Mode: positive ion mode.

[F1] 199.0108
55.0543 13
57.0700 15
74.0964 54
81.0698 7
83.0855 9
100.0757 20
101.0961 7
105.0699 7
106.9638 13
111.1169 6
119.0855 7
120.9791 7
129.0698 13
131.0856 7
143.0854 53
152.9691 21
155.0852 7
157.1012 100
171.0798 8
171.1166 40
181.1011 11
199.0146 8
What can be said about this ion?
Reads as nickel adduct ion (NiC4H13O5+). Confidence 0.73. tR 1158 s.

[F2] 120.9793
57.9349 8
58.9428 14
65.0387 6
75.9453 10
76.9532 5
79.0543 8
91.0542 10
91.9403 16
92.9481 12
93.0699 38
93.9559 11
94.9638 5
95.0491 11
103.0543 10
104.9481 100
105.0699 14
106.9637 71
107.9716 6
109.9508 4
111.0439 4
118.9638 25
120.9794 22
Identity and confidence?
Reads as inorganic or metal-containing ion. Confidence 0.80. tR 1159 s.

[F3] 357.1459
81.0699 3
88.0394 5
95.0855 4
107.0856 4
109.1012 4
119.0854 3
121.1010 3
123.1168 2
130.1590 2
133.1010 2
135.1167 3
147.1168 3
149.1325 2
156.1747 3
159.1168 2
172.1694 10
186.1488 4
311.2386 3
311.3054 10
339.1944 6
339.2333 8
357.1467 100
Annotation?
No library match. No formula scored well. Low-mass fragments fit 156.1747 C10H22N+, 147.1168 C11H15+, 121.1010 C9H13+, 109.1012 C8H13+, 107.0856 C8H11+, 95.0855 C7H11+, 88.0394 C3H6NO2+, 81.0699 C6H9+. tR 1159 s.

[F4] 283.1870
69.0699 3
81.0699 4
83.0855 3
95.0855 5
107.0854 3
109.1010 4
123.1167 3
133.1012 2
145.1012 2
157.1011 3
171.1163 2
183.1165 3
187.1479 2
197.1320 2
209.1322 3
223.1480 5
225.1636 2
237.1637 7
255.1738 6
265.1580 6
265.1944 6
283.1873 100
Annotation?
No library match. No formula scored well. Low-mass fragments fit 83.0855 C6H11+, 81.0699 C6H9+, 69.0699 C5H9+. tR 1160 s.

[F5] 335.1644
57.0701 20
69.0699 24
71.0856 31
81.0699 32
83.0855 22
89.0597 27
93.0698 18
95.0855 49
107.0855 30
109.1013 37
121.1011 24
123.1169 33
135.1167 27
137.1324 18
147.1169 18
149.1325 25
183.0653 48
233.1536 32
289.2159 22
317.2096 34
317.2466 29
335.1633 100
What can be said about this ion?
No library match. No formula scored well. Low-mass fragments fit 135.1167 C10H15+, 123.1169 C9H15+, 109.1013 C8H13+, 107.0855 C8H11+, 95.0855 C7H11+, 89.0597 C4H9O2+, 81.0699 C6H9+, 71.0856 C5H11+. Possible markers: 89.0597 (polyethylene glycol unit). tR 1162 s.

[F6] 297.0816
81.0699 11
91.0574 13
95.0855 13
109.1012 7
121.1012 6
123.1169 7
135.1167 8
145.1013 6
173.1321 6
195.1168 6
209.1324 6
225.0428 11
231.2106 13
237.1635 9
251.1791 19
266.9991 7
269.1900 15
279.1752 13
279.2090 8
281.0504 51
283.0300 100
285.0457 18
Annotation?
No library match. No formula scored well. Low-mass fragments fit 95.0855 C7H11+, 81.0699 C6H9+. tR 1164 s.

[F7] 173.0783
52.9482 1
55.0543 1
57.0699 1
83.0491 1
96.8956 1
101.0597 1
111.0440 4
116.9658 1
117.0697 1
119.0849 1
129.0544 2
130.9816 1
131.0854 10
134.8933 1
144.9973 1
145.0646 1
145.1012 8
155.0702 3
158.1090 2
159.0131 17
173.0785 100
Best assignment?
Best ion formula, uncertain: C6H14NaO4+. Another ion of the same compound would help confirm this. tR 1165 s.

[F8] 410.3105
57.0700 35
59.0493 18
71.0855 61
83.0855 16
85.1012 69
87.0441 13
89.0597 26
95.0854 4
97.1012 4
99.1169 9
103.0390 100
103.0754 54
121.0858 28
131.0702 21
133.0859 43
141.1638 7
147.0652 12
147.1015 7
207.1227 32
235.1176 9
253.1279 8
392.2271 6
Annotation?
Tentatively 2-[2-[2-[2-(2-decoxyethoxy)ethoxy]ethoxy]ethoxy]acetic acid, CCCCCCCCCCOCCOCCOCCOCCOCC(=O)O or a related isomer (C20H40O7, [M+NH4]+). Likely class: Carboxylic acids and derivatives. Confidence 0.57. tR 1165 s.
Possible structures for C20H40O7 [M+NH4]+ (probability): 2-[2-[2-[2-(2-decoxyethoxy)ethoxy]ethoxy]ethoxy]acetic acid, CCCCCCCCCCOCCOCCOCCOCCOCC(=O)O: 0.57; other: 0.43

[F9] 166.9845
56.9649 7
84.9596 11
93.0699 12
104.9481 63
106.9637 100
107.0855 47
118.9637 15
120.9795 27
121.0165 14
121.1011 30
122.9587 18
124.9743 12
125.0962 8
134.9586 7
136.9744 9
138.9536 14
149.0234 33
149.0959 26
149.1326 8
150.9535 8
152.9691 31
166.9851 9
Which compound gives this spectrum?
Reads as nickel adduct ion (NiC3H9O4+). Confidence 0.69. tR 1166 s.

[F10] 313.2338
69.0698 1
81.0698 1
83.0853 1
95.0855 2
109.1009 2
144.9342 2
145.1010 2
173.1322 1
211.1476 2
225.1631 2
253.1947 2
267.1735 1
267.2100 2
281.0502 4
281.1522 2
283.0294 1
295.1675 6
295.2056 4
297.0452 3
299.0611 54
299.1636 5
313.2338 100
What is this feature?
Reads as siloxane background ion. Confidence 0.95. tR 1167 s.

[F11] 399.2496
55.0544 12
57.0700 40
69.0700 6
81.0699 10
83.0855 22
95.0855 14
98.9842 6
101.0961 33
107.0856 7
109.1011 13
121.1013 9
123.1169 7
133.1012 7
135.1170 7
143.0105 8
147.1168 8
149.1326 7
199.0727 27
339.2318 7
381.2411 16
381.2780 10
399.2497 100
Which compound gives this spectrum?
Tentatively Tri(butoxyethyl)phosphate, CCCCOCCOP(=O)(OCCOCCCC)OCCOCCCC (C18H39O7P, [M+H]+). Confidence 0.65. tR 1168 s.
Possible structures for C18H39O7P [M+H]+ (probability): Tri(butoxyethyl)phosphate, CCCCOCCOP(=O)(OCCOCCCC)OCCOCCCC: 0.65; tris[2-(2-methylpropoxy)ethyl] phosphate, CC(C)COCCOP(=O)(OCCOCC(C)C)OCCOCC(C)C: 0.03; tris(2-butan-2-yloxyethyl) phosphate, CCC(C)OCCOP(=O)(OCCOC(C)CC)OCCOC(C)CC: 0.03; other: 0.29

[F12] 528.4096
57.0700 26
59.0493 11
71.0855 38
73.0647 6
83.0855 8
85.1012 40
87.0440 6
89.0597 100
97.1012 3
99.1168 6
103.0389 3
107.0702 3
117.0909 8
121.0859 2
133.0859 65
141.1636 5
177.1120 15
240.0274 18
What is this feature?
Tentatively CCCCCCCCCCOCCOCCOCCOCCOCCOCCOCCOCCO or a related isomer (C26H54O9, [M+NH4]+). Likely class: Organooxygen compounds. Confidence 0.70. tR 1168 s.
Possible structures for C26H54O9 [M+NH4]+ (probability): CCCCCCCCCCOCCOCCOCCOCCOCCOCCOCCOCCO: 0.70; other: 0.30

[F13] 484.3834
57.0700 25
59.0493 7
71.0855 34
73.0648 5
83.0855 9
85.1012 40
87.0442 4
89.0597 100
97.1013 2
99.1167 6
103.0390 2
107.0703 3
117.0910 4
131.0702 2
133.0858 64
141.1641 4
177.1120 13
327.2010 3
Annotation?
Tentatively CCCCCCCCCCOCCOCCOCCOCCOCCOCCOCCO or a related isomer (C24H50O8, [M+NH4]+). Confidence 0.66. tR 1169 s.
Possible structures for C24H50O8 [M+NH4]+ (probability): CCCCCCCCCCOCCOCCOCCOCCOCCOCCOCCO: 0.66; other: 0.34

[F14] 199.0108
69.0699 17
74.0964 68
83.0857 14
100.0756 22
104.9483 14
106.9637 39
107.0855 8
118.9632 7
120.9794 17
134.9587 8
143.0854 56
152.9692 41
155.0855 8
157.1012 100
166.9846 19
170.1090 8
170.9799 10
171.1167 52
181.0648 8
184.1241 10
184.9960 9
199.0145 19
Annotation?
Reads as nickel adduct ion (NiC4H13O5+). Confidence 0.73. tR 1169 s.

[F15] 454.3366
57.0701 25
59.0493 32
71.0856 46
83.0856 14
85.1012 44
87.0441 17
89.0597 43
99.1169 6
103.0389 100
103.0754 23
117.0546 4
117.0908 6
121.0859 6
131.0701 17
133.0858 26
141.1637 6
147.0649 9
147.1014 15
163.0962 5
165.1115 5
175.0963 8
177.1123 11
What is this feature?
Tentatively CCCCCCCCCCOCCOCCOCCOCCOCCOCC(=O)O or a related isomer (C22H44O8, [M+NH4]+). Confidence 0.55. tR 1170 s.
Possible structures for C22H44O8 [M+NH4]+ (probability): CCCCCCCCCCOCCOCCOCCOCCOCCOCC(=O)O: 0.55; other: 0.45

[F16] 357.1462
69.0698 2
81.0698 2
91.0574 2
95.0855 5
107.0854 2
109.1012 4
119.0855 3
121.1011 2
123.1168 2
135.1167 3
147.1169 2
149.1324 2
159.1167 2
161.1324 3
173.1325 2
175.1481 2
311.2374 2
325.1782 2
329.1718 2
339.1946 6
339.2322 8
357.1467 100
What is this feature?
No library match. No formula scored well. Low-mass fragments fit 161.1324 C12H17+, 149.1324 C11H17+, 135.1167 C10H15+, 121.1011 C9H13+, 119.0855 C9H11+, 109.1012 C8H13+, 95.0855 C7H11+, 81.0698 C6H9+. tR 1170 s.

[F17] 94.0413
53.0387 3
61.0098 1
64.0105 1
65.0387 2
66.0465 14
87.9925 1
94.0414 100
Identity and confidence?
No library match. No formula scored well. Precursor loses CO to 66.0465. Low-mass fragments fit 65.0387 C5H5+, 53.0387 C4H5+. tR 1171 s.

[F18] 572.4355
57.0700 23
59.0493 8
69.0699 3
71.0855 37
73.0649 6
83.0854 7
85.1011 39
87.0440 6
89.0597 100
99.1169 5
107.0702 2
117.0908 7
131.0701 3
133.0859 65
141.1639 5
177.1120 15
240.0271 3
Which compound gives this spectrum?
Tentatively CCCCCCCCCCOCCOCCOCCOCCOCCOCCOCCOCCOCCO or a related isomer (C28H58O10, [M+NH4]+). Likely class: Organooxygen compounds. Confidence 0.53. tR 1172 s.
Possible structures for C28H58O10 [M+NH4]+ (probability): CCCCCCCCCCOCCOCCOCCOCCOCCOCCOCCOCCOCCO: 0.53; CC(C)CCCCCCCOCCOCCOCCOCCOCCOCCOCCOCCOCCO: 0.04; other: 0.43

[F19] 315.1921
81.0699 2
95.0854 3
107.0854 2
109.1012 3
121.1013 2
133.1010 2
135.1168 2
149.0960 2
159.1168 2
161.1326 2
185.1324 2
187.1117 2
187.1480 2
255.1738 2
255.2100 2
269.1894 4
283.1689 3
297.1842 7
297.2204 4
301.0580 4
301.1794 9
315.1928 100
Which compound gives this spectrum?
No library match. No formula scored well. Low-mass fragments fit 161.1326 C12H17+, 159.1168 C12H15+, 135.1168 C10H15+, 133.1010 C10H13+, 121.1013 C9H13+, 109.1012 C8H13+, 95.0854 C7H11+, 81.0699 C6H9+. tR 1173 s.

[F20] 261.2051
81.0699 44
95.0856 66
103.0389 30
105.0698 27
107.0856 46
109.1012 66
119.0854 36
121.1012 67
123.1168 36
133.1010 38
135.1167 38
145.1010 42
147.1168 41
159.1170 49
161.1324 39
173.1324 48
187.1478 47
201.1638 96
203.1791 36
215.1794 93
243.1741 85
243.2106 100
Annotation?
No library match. No formula scored well. Low-mass fragments fit 103.0389 C4H7O3+. tR 1173 s.

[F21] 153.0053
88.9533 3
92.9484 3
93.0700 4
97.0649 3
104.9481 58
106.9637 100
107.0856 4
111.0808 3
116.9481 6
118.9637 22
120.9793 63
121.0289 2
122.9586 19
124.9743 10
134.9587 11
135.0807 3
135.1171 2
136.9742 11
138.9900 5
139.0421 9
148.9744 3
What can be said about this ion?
Reads as inorganic or metal-containing ion. Confidence 0.80. tR 1174 s.

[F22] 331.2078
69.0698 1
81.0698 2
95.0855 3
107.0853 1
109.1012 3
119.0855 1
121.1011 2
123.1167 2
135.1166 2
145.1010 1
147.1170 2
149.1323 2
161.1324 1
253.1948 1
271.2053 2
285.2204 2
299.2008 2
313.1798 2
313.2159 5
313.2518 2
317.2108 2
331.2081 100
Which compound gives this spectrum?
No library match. No formula scored well. Low-mass fragments fit 149.1323 C11H17+, 147.1170 C11H15+, 135.1166 C10H15+, 123.1167 C9H15+, 121.1011 C9H13+, 109.1012 C8H13+, 95.0855 C7H11+, 81.0698 C6H9+. tR 1174 s.

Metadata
Instrument: Q Exactive HF
Study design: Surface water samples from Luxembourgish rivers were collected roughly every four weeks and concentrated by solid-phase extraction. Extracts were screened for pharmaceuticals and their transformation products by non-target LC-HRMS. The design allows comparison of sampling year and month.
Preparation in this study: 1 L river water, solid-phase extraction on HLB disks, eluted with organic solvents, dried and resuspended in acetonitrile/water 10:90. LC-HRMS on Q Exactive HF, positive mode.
Sample: setting: river, Luxembourg monitoring; method: LC-HRMS Q Exactive HF, positive mode; extract: solid-phase extraction (HLB disk), acetonitrile/water 10:90; material: river surface water
Dataset: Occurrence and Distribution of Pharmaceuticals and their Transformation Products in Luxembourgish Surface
